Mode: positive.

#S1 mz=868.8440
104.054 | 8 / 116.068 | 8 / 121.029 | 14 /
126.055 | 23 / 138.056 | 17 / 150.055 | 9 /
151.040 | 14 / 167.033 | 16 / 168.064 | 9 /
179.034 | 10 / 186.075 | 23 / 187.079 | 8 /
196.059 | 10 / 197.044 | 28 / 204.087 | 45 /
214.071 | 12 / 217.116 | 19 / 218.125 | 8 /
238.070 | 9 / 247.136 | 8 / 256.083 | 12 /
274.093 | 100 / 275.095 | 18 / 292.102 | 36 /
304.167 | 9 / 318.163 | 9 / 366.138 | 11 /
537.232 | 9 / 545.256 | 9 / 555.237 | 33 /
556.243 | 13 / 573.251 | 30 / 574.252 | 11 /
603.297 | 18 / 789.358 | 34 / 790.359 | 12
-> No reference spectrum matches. No formula scored well. Small ions: 138.056 C7H8NO2+, 126.055 C6H8NO2+. Observed at 54 s.

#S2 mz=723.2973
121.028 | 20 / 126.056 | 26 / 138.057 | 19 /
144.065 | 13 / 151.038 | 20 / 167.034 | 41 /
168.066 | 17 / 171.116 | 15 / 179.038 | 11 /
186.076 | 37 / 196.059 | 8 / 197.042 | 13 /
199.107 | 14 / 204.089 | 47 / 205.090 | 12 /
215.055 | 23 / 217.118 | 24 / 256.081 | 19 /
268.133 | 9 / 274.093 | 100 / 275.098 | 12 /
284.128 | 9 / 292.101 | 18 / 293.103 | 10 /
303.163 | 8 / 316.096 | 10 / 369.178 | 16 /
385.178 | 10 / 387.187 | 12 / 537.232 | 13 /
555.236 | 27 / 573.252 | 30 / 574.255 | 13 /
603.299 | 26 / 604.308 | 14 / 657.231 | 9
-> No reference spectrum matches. No formula scored well. Small ions: 168.066 C8H10NO3+, 144.065 C6H10NO3+, 126.056 C6H8NO2+. Observed at 51 s.

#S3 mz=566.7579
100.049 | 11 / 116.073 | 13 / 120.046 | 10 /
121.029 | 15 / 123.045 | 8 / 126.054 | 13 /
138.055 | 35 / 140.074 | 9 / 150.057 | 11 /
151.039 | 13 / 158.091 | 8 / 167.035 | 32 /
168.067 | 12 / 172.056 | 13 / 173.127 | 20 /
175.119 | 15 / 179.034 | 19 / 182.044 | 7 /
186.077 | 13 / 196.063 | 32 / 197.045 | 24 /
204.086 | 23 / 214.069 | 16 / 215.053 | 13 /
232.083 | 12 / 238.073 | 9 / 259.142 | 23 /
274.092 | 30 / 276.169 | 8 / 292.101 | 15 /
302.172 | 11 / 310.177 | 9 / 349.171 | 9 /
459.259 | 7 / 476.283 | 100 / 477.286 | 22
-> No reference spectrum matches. No formula scored well. Small ions: 138.055 C7H8NO2+, 123.045 C7H7O2+. Observed at 48 s.

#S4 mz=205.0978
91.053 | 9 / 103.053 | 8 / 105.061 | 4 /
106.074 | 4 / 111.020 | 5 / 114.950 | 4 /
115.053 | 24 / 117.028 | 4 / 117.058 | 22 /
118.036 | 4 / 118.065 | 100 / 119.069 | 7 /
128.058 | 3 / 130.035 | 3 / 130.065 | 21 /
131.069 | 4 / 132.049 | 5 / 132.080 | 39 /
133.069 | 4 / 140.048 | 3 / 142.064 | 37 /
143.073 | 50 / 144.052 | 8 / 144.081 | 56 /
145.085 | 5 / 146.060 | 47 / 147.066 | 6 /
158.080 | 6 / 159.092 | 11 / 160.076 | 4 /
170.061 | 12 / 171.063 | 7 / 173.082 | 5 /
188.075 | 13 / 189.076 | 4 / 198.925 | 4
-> Composition C11H13N2O2+; not identified further. This scan alone may not settle the call. Confidence 0.94. Observed at 65 s.
Annotated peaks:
- 170.061 = C11H8NO+ loss of H2O + NH3
- 160.076 = C10H10NO+ loss of CH3NO
- 159.092 = C10H11N2+ loss of CH2O2
- 146.060 = C9H8NO+ loss of C2H5NO
- 144.081 = C10H10N+ loss of CH3NO2
- 143.073 = C10H9N+•
- 132.080 = C9H10N+ loss of C2H3NO2
- 130.065 = C9H8N+ loss of C2H5NO2
- 118.065 = C8H8N+ loss of C3H5NO2
- 117.058 = C8H7N+•
- 115.053 = C9H7+ loss of C2H6N2O2
- 111.020 = C4H3N2O2+ loss of C7H10

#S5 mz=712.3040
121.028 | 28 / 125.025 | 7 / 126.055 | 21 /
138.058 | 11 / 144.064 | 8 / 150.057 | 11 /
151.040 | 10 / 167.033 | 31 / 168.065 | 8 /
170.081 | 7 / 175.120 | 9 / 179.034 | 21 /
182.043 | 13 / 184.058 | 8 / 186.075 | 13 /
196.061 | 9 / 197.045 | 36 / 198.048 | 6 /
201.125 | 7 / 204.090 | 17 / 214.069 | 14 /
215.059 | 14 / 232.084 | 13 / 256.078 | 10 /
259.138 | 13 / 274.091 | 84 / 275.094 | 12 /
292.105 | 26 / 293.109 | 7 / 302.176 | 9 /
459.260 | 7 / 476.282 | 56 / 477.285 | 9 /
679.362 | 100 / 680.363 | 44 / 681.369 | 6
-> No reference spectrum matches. No formula scored well. Small ions: 170.081 C8H12NO3+, 126.055 C6H8NO2+. Observed at 51 s.

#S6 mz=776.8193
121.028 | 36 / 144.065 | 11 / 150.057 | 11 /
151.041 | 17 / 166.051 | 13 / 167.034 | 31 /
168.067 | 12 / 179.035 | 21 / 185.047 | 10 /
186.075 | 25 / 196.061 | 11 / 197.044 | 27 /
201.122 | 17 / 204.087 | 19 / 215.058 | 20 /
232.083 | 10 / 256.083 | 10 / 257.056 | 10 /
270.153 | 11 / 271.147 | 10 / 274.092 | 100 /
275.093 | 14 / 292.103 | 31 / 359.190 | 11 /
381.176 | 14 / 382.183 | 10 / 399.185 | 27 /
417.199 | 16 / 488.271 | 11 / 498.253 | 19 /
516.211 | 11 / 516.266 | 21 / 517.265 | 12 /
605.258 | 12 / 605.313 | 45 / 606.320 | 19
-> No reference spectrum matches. No formula scored well. Small ions: 144.065 C6H10NO3+. Observed at 59 s.

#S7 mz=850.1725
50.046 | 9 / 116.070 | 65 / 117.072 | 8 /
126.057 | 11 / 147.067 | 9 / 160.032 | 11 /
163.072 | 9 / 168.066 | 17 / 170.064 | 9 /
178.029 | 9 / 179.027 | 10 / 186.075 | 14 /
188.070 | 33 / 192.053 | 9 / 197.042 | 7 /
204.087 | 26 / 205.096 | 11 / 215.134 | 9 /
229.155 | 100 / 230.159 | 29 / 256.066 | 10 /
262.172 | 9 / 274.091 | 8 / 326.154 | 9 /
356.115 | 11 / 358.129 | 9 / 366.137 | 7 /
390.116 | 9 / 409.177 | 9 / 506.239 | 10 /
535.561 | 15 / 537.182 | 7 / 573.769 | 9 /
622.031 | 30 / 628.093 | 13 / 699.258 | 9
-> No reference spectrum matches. No formula scored well. Small ions: 168.066 C8H10NO3+, 116.070 C5H10NO2+. Observed at 82 s.

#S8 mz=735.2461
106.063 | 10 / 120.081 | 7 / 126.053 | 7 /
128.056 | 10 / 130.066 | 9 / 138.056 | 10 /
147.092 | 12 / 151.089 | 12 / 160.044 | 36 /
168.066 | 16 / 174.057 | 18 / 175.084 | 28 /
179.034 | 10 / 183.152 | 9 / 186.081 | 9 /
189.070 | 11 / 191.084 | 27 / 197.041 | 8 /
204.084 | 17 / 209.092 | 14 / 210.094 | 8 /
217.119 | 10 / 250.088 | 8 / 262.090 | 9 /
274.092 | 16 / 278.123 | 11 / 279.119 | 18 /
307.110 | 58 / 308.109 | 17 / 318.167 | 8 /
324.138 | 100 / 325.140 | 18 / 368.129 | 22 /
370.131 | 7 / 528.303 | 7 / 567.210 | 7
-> Best ion formula, uncertain: C32H43N6O10S2+. This scan alone may not settle the call. Confidence 0.87. Observed at 92 s.
Annotated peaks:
- 262.090 = C14H16NO2S+
- 209.092 = C10H13N2O3+
- 204.084 = C12H14NS+
- 186.081 = C6H12N5S+
- 179.034 = C9H7O4+
- 174.057 = C7H12NO2S+
- 168.066 = C8H10NO3+
- 147.092 = C9H11N2+
- 138.056 = C7H8NO2+
- 130.066 = C9H8N+
- 120.081 = C8H10N+
Possible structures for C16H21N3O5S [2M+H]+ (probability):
- CC1(C)SC(C(NC(=O)C(N)c2ccccc2)C(=O)O)NC1C(=O)O, p=30%
- something else, p=70%

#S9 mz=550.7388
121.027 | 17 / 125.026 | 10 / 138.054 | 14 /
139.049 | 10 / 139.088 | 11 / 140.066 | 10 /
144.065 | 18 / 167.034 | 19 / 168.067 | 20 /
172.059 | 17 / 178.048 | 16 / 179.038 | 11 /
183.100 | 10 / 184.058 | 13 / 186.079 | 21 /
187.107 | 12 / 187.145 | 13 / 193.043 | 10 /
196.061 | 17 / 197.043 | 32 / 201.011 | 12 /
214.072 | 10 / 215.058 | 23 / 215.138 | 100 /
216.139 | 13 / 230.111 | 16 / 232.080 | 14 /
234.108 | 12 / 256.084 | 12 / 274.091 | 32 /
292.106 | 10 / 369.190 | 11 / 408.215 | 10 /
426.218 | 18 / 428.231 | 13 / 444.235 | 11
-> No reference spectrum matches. No formula scored well. Small ions: 144.065 C6H10NO3+, 139.049 C6H7N2O2+. Observed at 61 s.

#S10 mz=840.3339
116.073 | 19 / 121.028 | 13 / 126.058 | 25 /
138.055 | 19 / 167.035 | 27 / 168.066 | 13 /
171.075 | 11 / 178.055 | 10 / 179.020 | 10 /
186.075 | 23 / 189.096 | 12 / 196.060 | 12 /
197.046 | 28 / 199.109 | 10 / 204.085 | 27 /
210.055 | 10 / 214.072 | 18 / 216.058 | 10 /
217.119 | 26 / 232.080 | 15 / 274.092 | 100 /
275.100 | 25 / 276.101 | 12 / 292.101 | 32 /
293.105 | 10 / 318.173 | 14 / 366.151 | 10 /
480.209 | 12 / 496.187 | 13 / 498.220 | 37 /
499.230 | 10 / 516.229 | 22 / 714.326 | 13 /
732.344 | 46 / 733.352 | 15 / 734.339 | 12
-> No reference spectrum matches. No formula scored well. Losses from the precursor: C12H20O10 to 516.229. Small ions: 168.066 C8H10NO3+, 138.055 C7H8NO2+. Observed at 53 s.

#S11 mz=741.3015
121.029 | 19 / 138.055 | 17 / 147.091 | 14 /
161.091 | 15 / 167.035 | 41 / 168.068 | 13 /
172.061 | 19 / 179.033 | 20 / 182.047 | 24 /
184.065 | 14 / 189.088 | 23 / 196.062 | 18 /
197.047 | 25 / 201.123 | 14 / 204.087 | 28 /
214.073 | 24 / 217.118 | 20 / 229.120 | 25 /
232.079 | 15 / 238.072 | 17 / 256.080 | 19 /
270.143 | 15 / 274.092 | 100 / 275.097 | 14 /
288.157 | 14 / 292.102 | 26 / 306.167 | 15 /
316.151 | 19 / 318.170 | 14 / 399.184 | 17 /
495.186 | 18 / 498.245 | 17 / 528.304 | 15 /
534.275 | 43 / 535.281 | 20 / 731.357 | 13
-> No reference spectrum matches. No formula scored well. Small ions: 147.091 C9H11N2+, 138.055 C7H8NO2+. Observed at 92 s.

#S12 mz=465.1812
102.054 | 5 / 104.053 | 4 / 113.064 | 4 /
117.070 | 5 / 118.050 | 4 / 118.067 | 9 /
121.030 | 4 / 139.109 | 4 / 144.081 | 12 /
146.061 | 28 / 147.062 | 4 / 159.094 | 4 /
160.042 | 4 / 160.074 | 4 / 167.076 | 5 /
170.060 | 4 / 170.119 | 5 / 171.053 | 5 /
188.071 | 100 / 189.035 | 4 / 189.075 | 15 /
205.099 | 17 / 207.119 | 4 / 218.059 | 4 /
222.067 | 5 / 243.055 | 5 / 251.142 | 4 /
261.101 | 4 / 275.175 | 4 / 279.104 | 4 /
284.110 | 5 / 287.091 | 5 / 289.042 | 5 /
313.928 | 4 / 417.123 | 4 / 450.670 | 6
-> Best ion formula, uncertain: C21H29N4O6S+. Confidence 0.61. Observed at 83 s.
Annotated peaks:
- 417.123 = C19H21N4O5S+ loss of C2H8O
- 287.091 = C16H15O5+
- 284.110 = C17H18NOS+
- 188.071 = C11H10NO2+
- 160.042 = C6H10NO2S+
- 144.081 = C10H10N+
- 118.050 = C4H8NO3+
- 117.070 = C9H9+
- 104.053 = C4H10NS+
Possible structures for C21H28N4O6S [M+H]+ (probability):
- CSCCC(NC(=O)C(N)CCC(=O)O)C(=O)NC(Cc1c[nH]c2ccccc12)C(=O)O, p=15%
- CSCCC(N)C(=O)NC(CCC(=O)O)C(=O)NC(Cc1c[nH]c2ccccc12)C(=O)O, p=10%
- something else, p=75%

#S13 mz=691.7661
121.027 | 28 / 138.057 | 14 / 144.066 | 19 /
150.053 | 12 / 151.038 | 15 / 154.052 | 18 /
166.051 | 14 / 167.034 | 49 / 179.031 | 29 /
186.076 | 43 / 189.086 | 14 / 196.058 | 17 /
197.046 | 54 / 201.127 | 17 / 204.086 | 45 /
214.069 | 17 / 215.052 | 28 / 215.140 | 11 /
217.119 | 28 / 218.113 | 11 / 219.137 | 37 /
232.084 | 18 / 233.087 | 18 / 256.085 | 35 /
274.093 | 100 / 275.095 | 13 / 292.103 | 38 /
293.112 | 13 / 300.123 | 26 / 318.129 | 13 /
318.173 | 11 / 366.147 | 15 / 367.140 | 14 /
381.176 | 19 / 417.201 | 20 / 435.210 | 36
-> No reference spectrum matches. No formula scored well. Small ions: 144.066 C6H10NO3+. Observed at 57 s.

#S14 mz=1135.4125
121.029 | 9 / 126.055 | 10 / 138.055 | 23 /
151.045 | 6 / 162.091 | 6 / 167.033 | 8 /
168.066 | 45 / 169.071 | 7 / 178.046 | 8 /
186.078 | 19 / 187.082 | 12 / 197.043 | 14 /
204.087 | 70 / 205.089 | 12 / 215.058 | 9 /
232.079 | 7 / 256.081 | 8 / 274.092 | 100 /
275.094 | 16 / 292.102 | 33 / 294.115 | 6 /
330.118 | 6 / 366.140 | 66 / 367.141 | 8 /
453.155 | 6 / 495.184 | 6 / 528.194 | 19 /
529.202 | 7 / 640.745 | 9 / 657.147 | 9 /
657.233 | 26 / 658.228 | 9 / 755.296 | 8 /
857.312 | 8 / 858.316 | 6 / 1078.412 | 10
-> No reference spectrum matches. No formula scored well. Small ions: 168.066 C8H10NO3+, 138.055 C7H8NO2+, 126.055 C6H8NO2+. Observed at 62 s.

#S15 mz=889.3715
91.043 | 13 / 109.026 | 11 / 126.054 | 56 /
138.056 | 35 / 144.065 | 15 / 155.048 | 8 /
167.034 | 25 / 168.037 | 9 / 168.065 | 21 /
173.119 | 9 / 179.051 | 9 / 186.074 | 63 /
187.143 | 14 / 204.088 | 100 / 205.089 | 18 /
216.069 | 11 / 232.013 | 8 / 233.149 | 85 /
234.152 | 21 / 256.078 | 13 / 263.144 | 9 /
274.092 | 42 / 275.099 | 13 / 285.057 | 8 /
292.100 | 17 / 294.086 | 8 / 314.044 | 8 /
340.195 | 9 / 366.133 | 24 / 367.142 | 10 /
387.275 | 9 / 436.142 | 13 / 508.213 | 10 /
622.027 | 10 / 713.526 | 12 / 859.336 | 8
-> Best ion formula, uncertain: C35H61N4O22+. Confidence 0.71. Observed at 71 s.
Annotated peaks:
- 508.213 = C20H34N3O12+
- 436.142 = C12H26N3O14+
- 367.142 = C21H21NO5+•
- 366.133 = C21H20NO5+
- 294.086 = C16H12N3O3+
- 285.057 = C7H13N2O10+
- 275.099 = C9H15N4O6+
- 274.092 = C11H16NO7+
- 263.144 = C19H19O+
- 256.078 = C6H14N3O8+
- 233.149 = C10H21N2O4+
- 204.088 = C11H12N2O2+•
- 187.143 = C9H19N2O2+
- 168.065 = C8H10NO3+
- 167.034 = C8H7O4+
- 144.065 = C6H10NO3+
- 138.056 = C7H8NO2+
- 126.054 = C6H8NO2+
- 109.026 = C4H3N3O+•

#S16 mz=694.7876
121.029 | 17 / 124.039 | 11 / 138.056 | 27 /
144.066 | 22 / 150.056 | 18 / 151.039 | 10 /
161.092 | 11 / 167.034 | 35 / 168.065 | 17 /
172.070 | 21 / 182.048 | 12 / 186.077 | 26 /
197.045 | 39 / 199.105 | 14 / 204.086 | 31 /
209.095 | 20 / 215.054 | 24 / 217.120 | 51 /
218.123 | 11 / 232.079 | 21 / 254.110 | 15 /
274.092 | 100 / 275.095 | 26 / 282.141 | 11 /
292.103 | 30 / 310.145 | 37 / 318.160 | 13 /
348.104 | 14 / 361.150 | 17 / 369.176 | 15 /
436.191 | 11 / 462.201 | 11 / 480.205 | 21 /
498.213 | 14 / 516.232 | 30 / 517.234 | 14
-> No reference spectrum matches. No formula scored well. Small ions: 161.092 C6H13N2O3+, 144.066 C6H10NO3+, 124.039 C6H6NO2+. Observed at 50 s.

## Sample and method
Organism or sample type: Mus musculus
MS platform: impact
This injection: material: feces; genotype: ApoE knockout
Dataset: ApoE-Knockout Mice Hypoxia Antibiotics
Accession: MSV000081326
